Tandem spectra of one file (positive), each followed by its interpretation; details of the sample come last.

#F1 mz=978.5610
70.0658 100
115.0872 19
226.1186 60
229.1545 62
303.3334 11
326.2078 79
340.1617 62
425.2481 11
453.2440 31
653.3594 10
Fragments: 653.3594 C24H49N10O11+, 326.2078 C16H28N3O4+, 229.1545 C11H21N2O3+, 226.1186 C10H16N3O3+, 115.0872 C5H11N2O+, 70.0658 C4H8N+. Likely formula C45H75N11O13 ([M+H]+, ion C45H76N11O13+). Elutes at 2.7 min.

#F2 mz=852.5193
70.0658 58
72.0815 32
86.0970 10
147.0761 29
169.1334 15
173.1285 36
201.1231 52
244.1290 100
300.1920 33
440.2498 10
By mass alone: 173.1285 C8H17N2O2+, 169.1334 C9H17N2O+, 86.0970 C5H12N+, 70.0658 C4H8N+. Elutes at 2.7 min.

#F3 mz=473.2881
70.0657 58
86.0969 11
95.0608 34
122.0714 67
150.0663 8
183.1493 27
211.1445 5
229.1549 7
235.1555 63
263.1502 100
By mass alone: 122.0714 C6H8N3+, 95.0608 C5H7N2+, 86.0969 C5H12N+, 70.0657 C4H8N+. Elutes at 2.7 min.

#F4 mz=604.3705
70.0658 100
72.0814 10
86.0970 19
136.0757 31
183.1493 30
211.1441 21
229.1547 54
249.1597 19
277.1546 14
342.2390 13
Tentatively CCC(C)C(NC(=O)C(N)Cc1ccc(O)cc1)C(=O)NC(C(=O)N1CCCC1C(=O)NC(CC(C)C)C(=O)O)C(C)C or a related isomer (C31H49N5O7, [M+H]+). Class: Polypeptides. A better scan would help confirm this. Elutes at 2.8 min.

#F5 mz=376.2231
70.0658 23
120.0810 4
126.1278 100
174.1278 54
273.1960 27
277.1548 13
Best ion formula, uncertain: C20H30N3O4+. This spectrum alone may not be enough to confirm it. Elutes at 2.8 min.

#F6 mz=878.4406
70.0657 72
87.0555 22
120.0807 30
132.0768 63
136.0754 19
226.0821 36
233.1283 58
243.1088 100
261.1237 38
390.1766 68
Fragments: 390.1766 C17H28NO9+, 233.1283 C13H17N2O2+, 132.0768 C4H10N3O2+, 70.0657 C4H8N+. Likely formula C43H59N9O11 ([M+H]+, ion C43H60N9O11+). Elutes at 2.8 min.

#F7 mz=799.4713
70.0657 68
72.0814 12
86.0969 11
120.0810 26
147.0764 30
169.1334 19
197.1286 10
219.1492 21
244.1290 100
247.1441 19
Peaks explained: 244.1290 C10H18N3O4+, 70.0657 C4H8N+. Likely formula C40H62N8O9 ([M+H]+, ion C40H63N8O9+). Elutes at 2.8 min.

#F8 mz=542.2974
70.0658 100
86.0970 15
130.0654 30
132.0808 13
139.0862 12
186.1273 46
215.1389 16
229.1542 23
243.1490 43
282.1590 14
By mass alone: 132.0808 C9H10N+, 130.0654 C9H8N+, 86.0970 C5H12N+, 70.0658 C4H8N+. Elutes at 2.8 min.

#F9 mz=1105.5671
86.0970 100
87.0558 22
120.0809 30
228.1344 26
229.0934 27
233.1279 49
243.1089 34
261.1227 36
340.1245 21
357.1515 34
Likely formula C53H76N12O14 ([M+H]+, ion C53H77N12O14+). A better scan would help confirm this. Elutes at 2.9 min.

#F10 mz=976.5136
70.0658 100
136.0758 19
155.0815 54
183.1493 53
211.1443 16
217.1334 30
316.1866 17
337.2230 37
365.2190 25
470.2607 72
Fragment formulas: 155.0815 C7H11N2O2+, 70.0658 C4H8N+. Best ion formula, uncertain: C49H70N9O12+. Elutes at 2.9 min.

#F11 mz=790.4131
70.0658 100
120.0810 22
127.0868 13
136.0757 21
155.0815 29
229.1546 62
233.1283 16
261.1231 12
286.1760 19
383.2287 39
Main product ions: 229.1546 C11H21N2O3+, 70.0658 C4H8N+. Tentatively CCC(C)C(NC(=O)C1CCCN1C(=O)CNC(=O)C1CCCN1C(=O)C(Cc1ccccc1)NC(=O)C1CCCN1C(=O)C(N)Cc1ccc(O)cc1)C(=O)O or a related isomer (C41H55N7O9, [M+H]+). Elutes at 2.9 min.
Structure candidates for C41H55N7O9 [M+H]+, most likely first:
  70% CCC(C)C(NC(=O)C1CCCN1C(=O)CNC(=O)C1CCCN1C(=O)C(Cc1ccccc1)NC(=O)C1CCCN1C(=O)C(N)Cc1ccc(O)cc1)C(=O)O
  3% CC(C)CC(NC(=O)C1CCCN1C(=O)CNC(=O)C1CCCN1C(=O)C(Cc1ccccc1)NC(=O)C1CCCN1C(=O)C(N)Cc1ccc(O)cc1)C(=O)O (in silico)
  27% other

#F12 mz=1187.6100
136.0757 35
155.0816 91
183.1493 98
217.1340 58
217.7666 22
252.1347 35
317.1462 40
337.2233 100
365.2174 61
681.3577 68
Peaks explained: 317.1462 C12H21N4O6+, 217.1340 C13H17N2O+, 183.1493 C10H19N2O+, 155.0816 C7H11N2O2+. Likely formula C58H82N12O15 ([M+H]+, ion C58H83N12O15+). Elutes at 2.9 min.

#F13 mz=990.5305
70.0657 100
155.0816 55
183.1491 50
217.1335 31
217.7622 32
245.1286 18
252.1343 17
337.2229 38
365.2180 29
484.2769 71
Main product ions: 155.0816 C7H11N2O2+, 70.0657 C4H8N+. Likely formula C50H71N9O12 ([M+H]+, ion C50H72N9O12+). Class: Carboxylic acids and derivatives. Elutes at 3.0 min.

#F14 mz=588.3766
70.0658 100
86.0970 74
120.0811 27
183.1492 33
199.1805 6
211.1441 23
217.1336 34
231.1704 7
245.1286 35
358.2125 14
Peaks explained: 245.1286 C14H17N2O2+, 217.1336 C13H17N2O+, 183.1492 C10H19N2O+, 120.0811 C8H10N+, 86.0970 C5H12N+, 70.0658 C4H8N+. Tentatively CCC(C)C(NC(=O)C1CCCN1C(=O)C(N)Cc1ccccc1)C(=O)NC(CC(C)C)C(=O)NC(C(=O)O)C(C)C or a related isomer (C31H49N5O6, [M+H]+). Class: Polypeptides. Elutes at 3.0 min.
Structure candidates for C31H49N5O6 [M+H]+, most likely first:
  30% CCC(C)C(NC(=O)C(NC(=O)C1CCCN1C(=O)C(N)Cc1ccccc1)C(C)CC)C(=O)NC(C(=O)O)C(C)C
  8% CCC(C)C(NC(=O)C1CCCN1C(=O)C(N)Cc1ccccc1)C(=O)NC(CC(C)C)C(=O)NC(C(=O)O)C(C)C
  62% other

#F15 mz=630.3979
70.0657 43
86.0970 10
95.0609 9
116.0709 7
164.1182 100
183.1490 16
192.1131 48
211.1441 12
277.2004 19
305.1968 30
Best ion formula, uncertain: C32H52N7O6+. Elutes at 3.1 min.

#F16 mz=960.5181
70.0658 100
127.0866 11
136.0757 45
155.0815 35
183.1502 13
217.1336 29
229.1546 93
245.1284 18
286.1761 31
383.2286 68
Fragment formulas: 229.1546 C11H21N2O3+, 155.0815 C7H11N2O2+, 136.0757 C8H10NO+, 70.0658 C4H8N+. Likely formula C49H69N9O11 ([M+H]+, ion C49H70N9O11+). Elutes at 3.1 min.

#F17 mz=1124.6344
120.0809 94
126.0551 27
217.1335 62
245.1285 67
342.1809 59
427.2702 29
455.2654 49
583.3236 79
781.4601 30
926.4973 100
By mass alone: 126.0551 C6H8NO2+, 120.0809 C8H10N+. Elutes at 3.2 min.

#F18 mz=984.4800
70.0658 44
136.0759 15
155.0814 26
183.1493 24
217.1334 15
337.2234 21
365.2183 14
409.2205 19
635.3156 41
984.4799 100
Main product ions: 217.1334 C13H17N2O+, 183.1493 C10H19N2O+, 155.0814 C7H11N2O2+, 136.0759 C8H10NO+, 70.0658 C4H8N+. Best ion formula, uncertain: C48H67N9NaO12+. Elutes at 3.2 min.

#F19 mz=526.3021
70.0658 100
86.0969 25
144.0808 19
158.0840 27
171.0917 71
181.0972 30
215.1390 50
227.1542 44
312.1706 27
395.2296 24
Assigned ions: 215.1390 C10H19N2O3+, 171.0917 C11H11N2+, 70.0658 C4H8N+. Best ion formula, uncertain: C28H40N5O5+. Elutes at 3.2 min.
Structure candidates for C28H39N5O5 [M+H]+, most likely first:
  11% CC(C)CC1NC(C(=O)NCC(=O)N2CCCC2C(=O)NC(C(=O)O)C(C)C)Cc2c[nH]c3cccc1c23 (in silico)
  89% other

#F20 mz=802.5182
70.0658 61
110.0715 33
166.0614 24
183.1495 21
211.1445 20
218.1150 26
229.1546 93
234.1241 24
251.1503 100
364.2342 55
Assigned ions: 229.1546 C11H21N2O3+, 70.0658 C4H8N+. Tentatively CC(C)CC(N)C(=O)NC(Cc1cnc[nH]1)C(=O)NC(CC(C)C)C(=O)N1CCCC1C(=O)NC(CC(C)C)C(=O)N1CCCC1C(=O)NC(CC(C)C)C(=O)O or a related isomer (C40H67N9O8, [M+H]+). Class: Polypeptides. Elutes at 3.2 min.
Structure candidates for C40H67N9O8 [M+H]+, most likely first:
  57% CC(C)CC(N)C(=O)NC(Cc1cnc[nH]1)C(=O)NC(CC(C)C)C(=O)N1CCCC1C(=O)NC(CC(C)C)C(=O)N1CCCC1C(=O)NC(CC(C)C)C(=O)O
  43% other

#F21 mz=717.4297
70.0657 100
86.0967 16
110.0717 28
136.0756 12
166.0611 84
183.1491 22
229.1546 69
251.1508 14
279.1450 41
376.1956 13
Assigned ions: 229.1546 C11H21N2O3+, 166.0611 C7H8N3O2+, 110.0717 C5H8N3+, 70.0657 C4H8N+. Likely formula C35H56N8O8 ([M+H]+, ion C35H57N8O8+). Elutes at 3.2 min.

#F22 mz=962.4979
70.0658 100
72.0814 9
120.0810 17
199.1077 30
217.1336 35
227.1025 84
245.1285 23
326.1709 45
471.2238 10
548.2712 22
Peaks explained: 227.1025 C10H15N2O4+, 70.0658 C4H8N+. Likely formula C48H67N9O12 ([M+H]+, ion C48H68N9O12+). Elutes at 3.2 min.
Structure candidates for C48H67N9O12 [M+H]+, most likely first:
  10% CC(NC(=O)C(N)C(C)C)C(=O)N1CCCC1C(=O)NC(Cc1ccccc1)C(=O)N1CCCC1C(=O)NC(CCC(=O)O)C(=O)NC(C(=O)NC(Cc1ccccc1)C(=O)NCC(=O)O)C(C)C (in silico)
  90% other

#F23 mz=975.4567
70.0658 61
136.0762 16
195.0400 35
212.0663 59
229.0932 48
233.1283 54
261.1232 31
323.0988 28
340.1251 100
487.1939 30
Peaks explained: 233.1283 C13H17N2O2+, 212.0663 C8H10N3O4+, 70.0658 C4H8N+. Best ion formula, uncertain: C47H63N10O13+. Class: Polypeptides. Elutes at 3.2 min.

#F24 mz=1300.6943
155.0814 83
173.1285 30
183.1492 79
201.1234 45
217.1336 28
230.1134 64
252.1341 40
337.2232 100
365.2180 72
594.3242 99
Fragment formulas: 252.1341 C12H18N3O3+, 230.1134 C9H16N3O4+, 201.1234 C9H17N2O3+, 183.1492 C10H19N2O+, 173.1285 C8H17N2O2+, 155.0814 C7H11N2O2+. Best ion formula, uncertain: C64H94N13O16+. Elutes at 3.3 min.

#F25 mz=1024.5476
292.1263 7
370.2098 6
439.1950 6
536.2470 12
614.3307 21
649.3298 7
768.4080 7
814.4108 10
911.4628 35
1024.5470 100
Likely formula C52H75N9O11 ([M+Na]+, ion C52H75N9NaO11+). Elutes at 3.4 min.

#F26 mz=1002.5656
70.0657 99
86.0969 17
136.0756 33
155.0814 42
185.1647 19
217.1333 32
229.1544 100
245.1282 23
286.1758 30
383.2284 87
Peaks explained: 229.1544 C11H21N2O3+, 70.0657 C4H8N+. Likely formula C52H75N9O11 ([M+H]+, ion C52H76N9O11+). Elutes at 3.4 min.

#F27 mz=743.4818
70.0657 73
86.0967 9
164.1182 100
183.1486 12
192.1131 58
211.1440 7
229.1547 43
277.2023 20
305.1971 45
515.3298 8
By mass alone: 164.1182 C9H14N3+, 86.0967 C5H12N+, 70.0657 C4H8N+. Elutes at 3.4 min.

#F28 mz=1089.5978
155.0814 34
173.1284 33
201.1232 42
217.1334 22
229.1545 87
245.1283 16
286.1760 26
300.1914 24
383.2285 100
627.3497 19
Fragment formulas: 383.2285 C17H35O9+, 229.1545 C11H21N2O3+. Tentatively CCC(C)C(NC(=O)C1CCCN1C(=O)CNC(=O)C1CCCN1C(=O)C(Cc1ccccc1)NC(=O)C1CCCN1C(=O)C(Cc1ccc(O)cc1)NC(=O)C(NC(=O)C(CC(C)C)NC(=O)C(N)CO)C(C)C)C(=O)O or a related isomer (C55H80N10O13, [M+H]+). Elutes at 3.5 min.

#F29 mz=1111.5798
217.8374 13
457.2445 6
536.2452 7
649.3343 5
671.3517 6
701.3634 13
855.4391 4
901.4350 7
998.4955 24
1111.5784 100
Tentatively CCC(C)C(NC(=O)C1CCCN1C(=O)CNC(=O)C1CCCN1C(=O)C(Cc1ccccc1)NC(=O)C1CCCN1C(=O)C(Cc1ccc(O)cc1)NC(=O)C(NC(=O)C(CC(C)C)NC(=O)C(N)CO)C(C)C)C(=O)O or a related isomer (C55H80N10O13, [M+Na]+). Elutes at 3.5 min.
Structure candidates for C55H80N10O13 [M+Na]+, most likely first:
  38% CCC(C)C(NC(=O)C1CCCN1C(=O)CNC(=O)C1CCCN1C(=O)C(Cc1ccccc1)NC(=O)C1CCCN1C(=O)C(Cc1ccc(O)cc1)NC(=O)C(NC(=O)C(CC(C)C)NC(=O)C(N)CO)C(C)C)C(=O)O
  62% other

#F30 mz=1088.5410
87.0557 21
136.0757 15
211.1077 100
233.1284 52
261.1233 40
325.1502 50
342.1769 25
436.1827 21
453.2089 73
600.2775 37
Fragment formulas: 233.1284 C13H17N2O2+, 211.1077 C10H15N2O3+. Best ion formula, uncertain: C53H74N11O14+. Elutes at 3.6 min.

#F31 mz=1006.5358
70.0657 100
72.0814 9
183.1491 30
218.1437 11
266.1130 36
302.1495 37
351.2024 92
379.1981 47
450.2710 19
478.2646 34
By mass alone: 72.0814 C4H10N+, 70.0657 C4H8N+. Elutes at 3.7 min.

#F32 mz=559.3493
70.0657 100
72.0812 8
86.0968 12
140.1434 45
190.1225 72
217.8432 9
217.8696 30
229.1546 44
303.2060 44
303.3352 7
By mass alone: 140.1434 C9H18N+, 86.0968 C5H12N+, 72.0812 C4H10N+, 70.0657 C4H8N+. Elutes at 3.8 min.

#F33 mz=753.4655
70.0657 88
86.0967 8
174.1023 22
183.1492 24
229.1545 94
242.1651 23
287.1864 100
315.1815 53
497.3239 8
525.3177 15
Peaks explained: 229.1545 C11H21N2O3+, 183.1492 C10H19N2O+, 70.0657 C4H8N+. Best ion formula, uncertain: C39H61N8O7+. Elutes at 3.9 min.

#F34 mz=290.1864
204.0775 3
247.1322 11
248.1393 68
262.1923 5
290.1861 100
Mass differences fit C3H6 to 248.1393. Peaks explained: 262.1923 C15H24N3O+, 248.1393 C13H18N3O2+. Likely formula C16H23N3O2 ([M+H]+, ion C16H24N3O2+). Elutes at 4.0 min.

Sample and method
The study covers: Botrytis cinerea, Bacillus subtilis
Mass spectrometer: Q Exactive HF
Study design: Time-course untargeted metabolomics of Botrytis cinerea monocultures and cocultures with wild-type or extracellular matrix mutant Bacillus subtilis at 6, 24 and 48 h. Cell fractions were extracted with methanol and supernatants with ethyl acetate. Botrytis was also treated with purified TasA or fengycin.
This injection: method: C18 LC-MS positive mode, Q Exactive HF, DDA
Dataset: Botrytis-Bacillus - Interaction
MassIVE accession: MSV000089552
